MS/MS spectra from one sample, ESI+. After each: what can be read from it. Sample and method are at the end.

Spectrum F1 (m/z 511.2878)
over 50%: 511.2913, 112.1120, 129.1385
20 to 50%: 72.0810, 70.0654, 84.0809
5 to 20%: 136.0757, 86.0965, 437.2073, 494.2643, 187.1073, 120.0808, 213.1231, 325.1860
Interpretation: Best ion formula, uncertain: C28H39N4O5+. Retention time: 1.6 min.
Fragment ions: m/z 511.2913 C28H39N4O5+ (precursor); m/z 494.2643 C28H36N3O5+ loss of NH3; m/z 437.2073 C25H29N2O5+ loss of C3H10N2; m/z 325.1860 C15H25N4O4+; m/z 213.1231 C10H17N2O3+; m/z 187.1073 C8H15N2O3+; m/z 136.0757 C8H10NO+; m/z 129.1385 C7H17N2+; m/z 120.0808 C8H10N+; m/z 112.1120 C7H14N+; m/z 86.0965 C5H12N+; m/z 84.0809 C5H10N+; m/z 72.0810 C4H10N+; m/z 70.0654 C4H8N+

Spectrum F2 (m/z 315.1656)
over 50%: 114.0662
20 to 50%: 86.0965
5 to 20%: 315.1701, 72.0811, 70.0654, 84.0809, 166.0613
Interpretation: Formula candidates: C13H23N4O5+ (score 0.84, explains 88%). Top candidate: [M+H]+ of C13H22N4O5. Assuming C13H23N4O5+: assigned ions: 166.0613 C7H8N3O2+, 114.0662 C4H8N3O+, 86.0965 C5H12N+, 84.0809 C5H10N+, 72.0811 C4H10N+, 70.0654 C4H8N+. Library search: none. Retention time: 1.9 min.

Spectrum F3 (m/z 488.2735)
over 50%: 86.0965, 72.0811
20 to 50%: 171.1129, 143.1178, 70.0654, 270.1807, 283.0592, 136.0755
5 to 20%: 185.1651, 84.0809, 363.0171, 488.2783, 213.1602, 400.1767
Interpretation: Ion C26H38N3O6+, likely [M+H]+ of C26H37N3O6; structure open. Likely class: Phenols. This scan alone may not settle the call. Retention time: 2.1 min.
Fragment ions: m/z 488.2783 C26H38N3O6+ (precursor); m/z 400.1767 C22H26NO6+ loss of C4H12N2; m/z 270.1807 C13H24N3O3+; m/z 213.1602 C11H21N2O2+; m/z 185.1651 C10H21N2O+; m/z 171.1129 C8H15N2O2+; m/z 143.1178 C7H15N2O+; m/z 136.0755 C8H10NO+; m/z 86.0965 C5H12N+; m/z 84.0809 C5H10N+; m/z 72.0811 C4H10N+; m/z 70.0654 C4H8N+

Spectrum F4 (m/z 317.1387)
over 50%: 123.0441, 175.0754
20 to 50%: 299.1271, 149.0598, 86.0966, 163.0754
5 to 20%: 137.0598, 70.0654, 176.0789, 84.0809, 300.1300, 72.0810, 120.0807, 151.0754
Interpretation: By mass alone: 123.0441 C7H7O2+, 120.0807 C8H10N+, 86.0966 C5H12N+, 84.0809 C5H10N+, 72.0810 C4H10N+, 70.0654 C4H8N+. Formula candidates: C12H22N4O4P+ (score 0.33, explains 96%). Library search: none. Retention time: 2.0 min.

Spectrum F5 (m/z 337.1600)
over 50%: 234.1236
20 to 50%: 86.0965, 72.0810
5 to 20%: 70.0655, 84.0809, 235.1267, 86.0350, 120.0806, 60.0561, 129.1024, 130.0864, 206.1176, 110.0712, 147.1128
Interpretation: Likely metal adduct ion. Retention time: 1.6 min.

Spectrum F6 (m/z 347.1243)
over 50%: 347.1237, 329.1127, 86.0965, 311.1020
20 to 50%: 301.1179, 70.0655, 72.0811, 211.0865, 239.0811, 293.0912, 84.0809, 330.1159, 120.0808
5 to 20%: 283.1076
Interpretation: Best ion formula, uncertain: C17H19N2O6+. Retention time: 1.8 min.
Chance of each structure for C17H18N2O6 [M+H]+: O=C(O)c1cc2c([nH]c3ccccc32)c(C(O)CC(O)C(O)CO)n1 (in silico): 11%; other: 89%
Fragment ions: m/z 347.1237 C17H19N2O6+ (precursor); m/z 329.1127 C17H17N2O5+ loss of H2O; m/z 311.1020 C17H15N2O4+ loss of 2 H2O; m/z 301.1179 C16H17N2O4+ loss of CH2O2; m/z 293.0912 C17H13N2O3+ loss of 3 H2O; m/z 283.1076 C16H15N2O3+ loss of CH2O2 + H2O; m/z 239.0811 C14H11N2O2+; m/z 211.0865 C13H11N2O+; m/z 120.0808 C8H10N+; m/z 86.0965 C5H12N+; m/z 84.0809 C5H10N+; m/z 72.0811 C4H10N+; m/z 70.0655 C4H8N+

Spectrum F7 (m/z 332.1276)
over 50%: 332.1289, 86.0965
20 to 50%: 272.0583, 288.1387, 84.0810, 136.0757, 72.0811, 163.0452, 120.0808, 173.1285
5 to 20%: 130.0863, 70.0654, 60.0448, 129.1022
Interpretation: Mass differences fit CO2 to 288.1387. By mass alone: 136.0757 C8H10NO+, 130.0863 C6H12NO2+, 120.0808 C8H10N+, 86.0965 C5H12N+, 84.0810 C5H10N+, 72.0811 C4H10N+, 70.0654 C4H8N+, 60.0448 C2H6NO+. Formula candidates: C13H22N3O5S+ (score 0.40, explains 93%). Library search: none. Retention time: 1.6 min.

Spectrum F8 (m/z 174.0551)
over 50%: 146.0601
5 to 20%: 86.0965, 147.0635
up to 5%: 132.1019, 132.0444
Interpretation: Ion C10H8NO2+, likely [M+H]+ of C10H7NO2; structure open. Retention time: 2.0 min.
Chance of each structure: N-Phenylmaleimide, O=C1C=CC(=O)N1c1ccccc1 as [M+H]+: 9%; (2-oxo-2,3-dihydro-1H-indol-3-yl)acetic acid, O=C(O)CC1C(O)=Nc2ccccc21 as [M+H-H2O]+: 6%; other: 85%
Fragment ions: m/z 146.0601 C9H8NO+ loss of CO; m/z 132.0444 C8H6NO+ loss of C2H2O

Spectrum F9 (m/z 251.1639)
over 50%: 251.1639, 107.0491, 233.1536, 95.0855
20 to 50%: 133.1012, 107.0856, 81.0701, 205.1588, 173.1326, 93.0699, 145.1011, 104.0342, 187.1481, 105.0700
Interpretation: Mass differences fit H2O to 233.1536, CH2O2 to 205.1588, CH2O2 + H2O to 187.1481. By mass alone: 173.1326 C13H17+, 145.1011 C11H13+, 133.1012 C10H13+, 107.0856 C8H11+, 107.0491 C7H7O+, 105.0700 C8H9+, 95.0855 C7H11+, 93.0699 C7H9+, 81.0701 C6H9+. No formula scored well. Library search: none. Retention time: 1.9 min.

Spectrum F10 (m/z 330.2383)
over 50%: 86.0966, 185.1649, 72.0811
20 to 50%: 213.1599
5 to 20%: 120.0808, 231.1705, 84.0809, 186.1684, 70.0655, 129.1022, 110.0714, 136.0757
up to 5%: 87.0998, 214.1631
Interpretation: Ion C16H32N3O4+, likely [M+H]+ of C16H31N3O4; structure open. Likely class: Polypeptides. Retention time: 2.0 min.
Chance of each structure for C16H31N3O4 [M+H]+: Leu-Val-Val, CC(C)CC(N)C(=O)NC(C(=O)NC(C(=O)O)C(C)C)C(C)C: 11%; Ile-Val-Val, CCC(C)C(N)C(=O)NC(C(=O)NC(C(=O)O)C(C)C)C(C)C: 5%; Val-Ile-Val, CCC(C)C(NC(=O)C(N)C(C)C)C(=O)NC(C(=O)O)C(C)C: 5%; Val-Leu-Val, CC(C)CC(NC(=O)C(N)C(C)C)C(=O)NC(C(=O)O)C(C)C: 3%; other: 76%
Fragment ions: m/z 231.1705 C11H23N2O3+ loss of C5H9NO; m/z 213.1599 C11H21N2O2+; m/z 185.1649 C10H21N2O+; m/z 136.0757 C8H10NO+; m/z 129.1022 C6H13N2O+; m/z 120.0808 C8H10N+; m/z 110.0714 C5H8N3+; m/z 86.0966 C5H12N+; m/z 84.0809 C5H10N+; m/z 72.0811 C4H10N+; m/z 70.0655 C4H8N+

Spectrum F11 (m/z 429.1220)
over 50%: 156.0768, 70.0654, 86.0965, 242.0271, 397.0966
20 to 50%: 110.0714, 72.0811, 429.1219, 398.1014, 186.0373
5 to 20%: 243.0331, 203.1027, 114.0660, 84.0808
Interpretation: Mass differences fit CH4O to 397.0966. By mass alone: 114.0660 C4H8N3O+, 86.0965 C5H12N+, 84.0808 C5H10N+, 72.0811 C4H10N+, 70.0654 C4H8N+. Formula candidates: C20H21N4O5S+ (score 0.21, explains 95%). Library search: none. Retention time: 1.6 min.

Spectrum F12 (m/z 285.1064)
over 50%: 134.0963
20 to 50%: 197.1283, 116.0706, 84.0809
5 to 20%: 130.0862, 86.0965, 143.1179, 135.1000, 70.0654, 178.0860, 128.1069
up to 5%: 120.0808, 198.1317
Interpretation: By mass alone: 143.1179 C7H15N2O+, 134.0963 C9H12N+, 116.0706 C5H10NO2+, 86.0965 C5H12N+, 84.0809 C5H10N+, 70.0654 C4H8N+. Formula candidates: C12H17N2O6+ (score 0.48, explains 88%). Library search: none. Retention time: 1.6 min.

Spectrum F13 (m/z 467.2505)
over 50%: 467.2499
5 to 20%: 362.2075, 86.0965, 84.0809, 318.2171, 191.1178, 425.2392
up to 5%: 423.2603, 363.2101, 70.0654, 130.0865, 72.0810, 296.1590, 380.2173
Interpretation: Best ion formula, uncertain: C22H35N4O7+. Retention time: 1.7 min.
Fragment ions: m/z 467.2499 C22H35N4O7+ (precursor); m/z 425.2392 C20H33N4O6+ loss of C2H2O; m/z 423.2603 C21H35N4O5+ loss of CO2; m/z 380.2173 C19H30N3O5+ loss of C3H5NO2; m/z 362.2075 C19H28N3O4+; m/z 318.2171 C18H28N3O2+; m/z 296.1590 C14H22N3O4+; m/z 191.1178 C11H15N2O+; m/z 130.0865 C6H12NO2+; m/z 86.0965 C5H12N+; m/z 84.0809 C5H10N+; m/z 72.0810 C4H10N+; m/z 70.0654 C4H8N+

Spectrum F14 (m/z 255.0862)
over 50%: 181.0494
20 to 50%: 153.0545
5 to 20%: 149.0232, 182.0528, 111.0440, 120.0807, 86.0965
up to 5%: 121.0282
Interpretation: Ion C12H15O6+, likely [M+H]+ of C12H14O6; structure open. Retention time: 1.9 min.
Fragment ions: m/z 181.0494 C9H9O4+ loss of C3H6O2; m/z 153.0545 C8H9O3+; m/z 149.0232 C8H5O3+; m/z 121.0282 C7H5O2+; m/z 111.0440 C6H7O2+

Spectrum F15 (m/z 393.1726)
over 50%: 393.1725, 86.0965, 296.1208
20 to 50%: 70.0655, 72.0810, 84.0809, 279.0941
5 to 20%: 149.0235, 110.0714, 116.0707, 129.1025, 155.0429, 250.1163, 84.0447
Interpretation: Best ion formula, uncertain: C16H26N4NaO6+. Retention time: 1.6 min.
Fragment ions: m/z 393.1725 C16H26N4NaO6+ (precursor); m/z 296.1208 C11H19N3NaO5+ loss of C5H7NO; m/z 279.0941 C11H16N2NaO5+; m/z 250.1163 C10H17N3NaO3+; m/z 155.0429 C4H8N2NaO3+; m/z 149.0235 C8H5O3+; m/z 129.1025 C6H13N2O+; m/z 116.0707 C5H10NO2+; m/z 110.0714 C5H8N3+; m/z 86.0965 C5H12N+; m/z 84.0809 C5H10N+; m/z 84.0447 C4H6NO+; m/z 72.0810 C4H10N+; m/z 70.0655 C4H8N+

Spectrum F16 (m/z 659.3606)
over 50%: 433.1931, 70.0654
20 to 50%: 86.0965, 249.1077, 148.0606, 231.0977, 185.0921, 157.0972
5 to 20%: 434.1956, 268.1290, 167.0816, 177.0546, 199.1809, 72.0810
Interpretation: Best ion formula, uncertain: C29H51N6O11+. The call may need more than this one scan. Retention time: 1.8 min.
Fragment ions: m/z 433.1931 C17H29N4O9+; m/z 268.1290 C12H18N3O4+; m/z 249.1077 C9H17N2O6+; m/z 199.1809 C11H23N2O+; m/z 185.0921 C8H13N2O3+; m/z 177.0546 C10H9O3+; m/z 167.0816 C8H11N2O2+; m/z 157.0972 C7H13N2O2+; m/z 148.0606 C5H10NO4+; m/z 86.0965 C5H12N+; m/z 72.0810 C4H10N+; m/z 70.0654 C4H8N+

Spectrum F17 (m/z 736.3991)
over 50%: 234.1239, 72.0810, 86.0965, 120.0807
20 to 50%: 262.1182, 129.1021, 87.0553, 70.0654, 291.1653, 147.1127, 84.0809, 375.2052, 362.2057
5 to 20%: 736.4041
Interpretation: Ion C33H54N9O10+, likely [M+H]+ of C33H53N9O10; structure open. Likely class: Polypeptides. Retention time: 1.9 min.
Chance of each structure for C33H53N9O10 [M+H]+: CC(C)CC(NC(=O)C(Cc1ccccc1)NC(=O)C(N)CC(N)=O)C(=O)NC(C)C(=O)NCC(=O)NC(CO)C(=O)NC(CCCCN)C(=O)O (in silico): 16%; other: 84%
Fragment ions: m/z 736.4041 C33H54N9O10+ (precursor); m/z 291.1653 C11H23N4O5+; m/z 262.1182 C13H16N3O3+; m/z 234.1239 C12H16N3O2+; m/z 147.1127 C6H15N2O2+; m/z 129.1021 C6H13N2O+; m/z 120.0807 C8H10N+; m/z 87.0553 C3H7N2O+; m/z 86.0965 C5H12N+; m/z 84.0809 C5H10N+; m/z 72.0810 C4H10N+; m/z 70.0654 C4H8N+

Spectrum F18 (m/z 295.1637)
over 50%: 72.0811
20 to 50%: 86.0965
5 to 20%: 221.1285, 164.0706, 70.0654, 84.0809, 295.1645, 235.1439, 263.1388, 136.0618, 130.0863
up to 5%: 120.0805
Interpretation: Tentatively H-Leu-Tyr-OH, CC(C)CC(N)C(=O)NC(Cc1ccc(O)cc1)C(=O)O or a related isomer (C15H22N2O4, [M+H]+). This scan alone may not settle the call. Retention time: 1.7 min.
Chance of each structure for C15H22N2O4 [M+H]+: H-Leu-Tyr-OH, CC(C)CC(N)C(=O)NC(Cc1ccc(O)cc1)C(=O)O: 7%; Ile-Tyr, CCC(C)C(N)C(=O)NC(Cc1ccc(O)cc1)C(=O)O: 3%; other: 90%
Fragment ions: m/z 295.1645 C15H23N2O4+ (precursor); m/z 263.1388 C14H19N2O3+ loss of CH4O; m/z 235.1439 C13H19N2O2+ loss of C2H4O2; m/z 221.1285 C12H17N2O2+ loss of C3H6O2; m/z 164.0706 C9H10NO2+; m/z 130.0863 C6H12NO2+; m/z 120.0805 C8H10N+; m/z 86.0965 C5H12N+; m/z 84.0809 C5H10N+; m/z 72.0811 C4H10N+; m/z 70.0654 C4H8N+

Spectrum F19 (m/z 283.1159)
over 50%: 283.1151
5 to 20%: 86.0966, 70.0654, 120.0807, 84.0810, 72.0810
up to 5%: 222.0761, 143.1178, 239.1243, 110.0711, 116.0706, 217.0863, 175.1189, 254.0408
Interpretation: By mass alone: 120.0807 C8H10N+, 116.0706 C5H10NO2+, 110.0711 C5H8N3+, 86.0966 C5H12N+, 84.0810 C5H10N+, 72.0810 C4H10N+, 70.0654 C4H8N+. No formula scored well. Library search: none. Retention time: 2.0 min.

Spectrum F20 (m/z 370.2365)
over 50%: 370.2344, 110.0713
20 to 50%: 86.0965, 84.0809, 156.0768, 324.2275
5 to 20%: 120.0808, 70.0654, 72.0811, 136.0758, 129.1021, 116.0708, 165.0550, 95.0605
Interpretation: By mass alone: 136.0758 C8H10NO+, 120.0808 C8H10N+, 116.0708 C5H10NO2+, 95.0605 C5H7N2+, 86.0965 C5H12N+, 84.0809 C5H10N+, 72.0811 C4H10N+, 70.0654 C4H8N+. No formula scored well. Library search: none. Retention time: 2.1 min.

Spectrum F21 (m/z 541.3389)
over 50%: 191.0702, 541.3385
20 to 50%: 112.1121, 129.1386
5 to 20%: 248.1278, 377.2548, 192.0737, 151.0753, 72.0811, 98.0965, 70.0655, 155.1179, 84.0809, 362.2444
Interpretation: Ion C30H45N4O5+, likely [M+H]+ of C30H44N4O5; structure open. Retention time: 2.0 min.
Fragment ions: m/z 541.3385 C30H45N4O5+ (precursor); m/z 377.2548 C20H33N4O3+; m/z 362.2444 C20H32N3O3+; m/z 248.1278 C14H18NO3+; m/z 191.0702 C11H11O3+; m/z 155.1179 C8H15N2O+; m/z 151.0753 C9H11O2+; m/z 129.1386 C7H17N2+; m/z 112.1121 C7H14N+; m/z 98.0965 C6H12N+; m/z 84.0809 C5H10N+; m/z 72.0811 C4H10N+; m/z 70.0655 C4H8N+

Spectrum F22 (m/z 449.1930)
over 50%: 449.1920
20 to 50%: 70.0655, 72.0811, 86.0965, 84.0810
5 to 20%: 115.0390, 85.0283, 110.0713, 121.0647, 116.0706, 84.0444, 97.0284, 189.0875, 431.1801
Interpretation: By mass alone: 116.0706 C5H10NO2+, 115.0390 C5H7O3+, 86.0965 C5H12N+, 85.0283 C4H5O2+, 84.0810 C5H10N+, 84.0444 C4H6NO+, 72.0811 C4H10N+, 70.0655 C4H8N+. Formula candidates: C22H29N2O8+ (score 0.23, explains 92%). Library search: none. Retention time: 1.6 min.

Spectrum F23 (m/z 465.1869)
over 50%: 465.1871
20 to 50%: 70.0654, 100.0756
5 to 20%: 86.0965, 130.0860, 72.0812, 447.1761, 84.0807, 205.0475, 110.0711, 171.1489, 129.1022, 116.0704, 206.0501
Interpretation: Mass differences fit H2O to 447.1761. By mass alone: 116.0704 C5H10NO2+, 110.0711 C5H8N3+, 86.0965 C5H12N+, 84.0807 C5H10N+, 72.0812 C4H10N+, 70.0654 C4H8N+. Formula candidates: C23H33N2O4S2+ (score 0.27, explains 95%); C23H25N6O5+ (score 0.09, explains 93%). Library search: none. Retention time: 1.6 min.

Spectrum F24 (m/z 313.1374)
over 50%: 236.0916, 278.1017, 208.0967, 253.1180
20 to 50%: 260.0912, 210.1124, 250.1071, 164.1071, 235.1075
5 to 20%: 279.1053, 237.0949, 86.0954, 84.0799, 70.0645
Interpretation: Best ion formula, uncertain: C14H21N2O6+. Retention time: 1.9 min.
Fragment ions: m/z 278.1017 C14H16NO5+ loss of H2O + NH3; m/z 260.0912 C14H14NO4+ loss of 2 H2O + NH3; m/z 253.1180 C12H17N2O4+ loss of C2H4O2; m/z 250.1071 C13H16NO4+ loss of CH5NO2; m/z 236.0916 C12H14NO4+ loss of C2H7NO2; m/z 235.1075 C12H15N2O3+ loss of C2H6O3; m/z 210.1124 C11H16NO3+; m/z 208.0967 C11H14NO3+; m/z 164.1071 C10H14NO+; m/z 84.0799 C5H10N+; m/z 70.0645 C4H8N+

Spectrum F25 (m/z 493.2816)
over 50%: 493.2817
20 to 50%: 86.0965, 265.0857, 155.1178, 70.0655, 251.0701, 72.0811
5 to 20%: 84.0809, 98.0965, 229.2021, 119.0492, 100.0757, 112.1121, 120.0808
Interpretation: Best ion formula, uncertain: C28H37N4O4+. Retention time: 2.1 min.
Chance of each structure for C28H36N4O4 [M+H]+: O=C1C2c3cc(ccc3OC2c2ccc(O)cc2)C2CC(O)=NCCCN1CCCCNCCCN2: 21%; other: 79%
Fragment ions: m/z 493.2817 C28H37N4O4+ (precursor); m/z 265.0857 C17H13O3+; m/z 251.0701 C16H11O3+; m/z 229.2021 C11H25N4O+; m/z 155.1178 C8H15N2O+; m/z 120.0808 C8H10N+; m/z 119.0492 C8H7O+; m/z 112.1121 C7H14N+; m/z 100.0757 C5H10NO+; m/z 98.0965 C6H12N+; m/z 86.0965 C5H12N+; m/z 84.0809 C5H10N+; m/z 72.0811 C4H10N+; m/z 70.0655 C4H8N+

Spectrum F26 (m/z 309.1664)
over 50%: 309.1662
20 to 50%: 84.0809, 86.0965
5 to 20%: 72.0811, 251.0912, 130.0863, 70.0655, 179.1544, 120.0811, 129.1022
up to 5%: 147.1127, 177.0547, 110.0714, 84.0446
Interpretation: Formula candidates: C13H21N6O3+ (score 0.73, explains 92%); C12H25N2O7+ (score 0.14, explains 83%); C13H29N2O2S2+ (score 0.13, explains 83%). Top candidate: [M+H]+ of C13H20N6O3. Assuming C13H21N6O3+: fragment formulas: 179.1544 C11H19N2+, 147.1127 C6H15N2O2+, 130.0863 C6H12NO2+, 129.1022 C6H13N2O+, 120.0811 C8H10N+, 110.0714 C5H8N3+, 86.0965 C5H12N+, 84.0809 C5H10N+, 84.0446 C4H6NO+, 72.0811 C4H10N+, 70.0655 C4H8N+. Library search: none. Retention time: 2.0 min.

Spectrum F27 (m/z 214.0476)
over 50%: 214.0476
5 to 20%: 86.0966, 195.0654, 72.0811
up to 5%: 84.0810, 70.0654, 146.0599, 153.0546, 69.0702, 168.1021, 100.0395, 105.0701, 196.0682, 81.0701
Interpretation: Best ion formula, uncertain: C10H9NNaO3+. Retention time: 2.0 min.

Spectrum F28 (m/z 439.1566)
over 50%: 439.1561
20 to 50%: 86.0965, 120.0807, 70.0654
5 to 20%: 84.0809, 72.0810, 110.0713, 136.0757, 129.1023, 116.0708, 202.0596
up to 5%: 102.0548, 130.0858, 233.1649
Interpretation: By mass alone: 129.1023 C6H13N2O+, 120.0807 C8H10N+, 116.0708 C5H10NO2+, 102.0548 C4H8NO2+, 86.0965 C5H12N+, 84.0809 C5H10N+, 72.0810 C4H10N+, 70.0654 C4H8N+. Formula candidates: C17H23N6O8+ (score 0.21, explains 100%). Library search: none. Retention time: 1.8 min.

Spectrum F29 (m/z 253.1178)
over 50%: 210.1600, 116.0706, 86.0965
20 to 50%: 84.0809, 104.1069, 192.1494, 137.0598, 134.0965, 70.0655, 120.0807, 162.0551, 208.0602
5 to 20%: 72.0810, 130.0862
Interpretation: The ion is C12H17N2O4+. Retention time: 1.6 min.
Fragment ions: m/z 208.0602 C10H10NO4+ loss of C2H7N; m/z 162.0551 C9H8NO2+ loss of C3H9NO2; m/z 137.0598 C8H9O2+; m/z 134.0965 C9H12N+; m/z 130.0862 C6H12NO2+; m/z 120.0807 C8H10N+; m/z 116.0706 C5H10NO2+; m/z 86.0965 C5H12N+; m/z 84.0809 C5H10N+; m/z 72.0810 C4H10N+; m/z 70.0655 C4H8N+

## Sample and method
Organism or sample type: Mus musculus
MS platform: Q Exactive
Study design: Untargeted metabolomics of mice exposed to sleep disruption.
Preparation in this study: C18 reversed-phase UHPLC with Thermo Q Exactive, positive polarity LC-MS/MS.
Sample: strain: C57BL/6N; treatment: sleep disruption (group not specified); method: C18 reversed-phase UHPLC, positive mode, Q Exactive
Study: ONR MouseStudy
Tags: Sleep disruption
Repository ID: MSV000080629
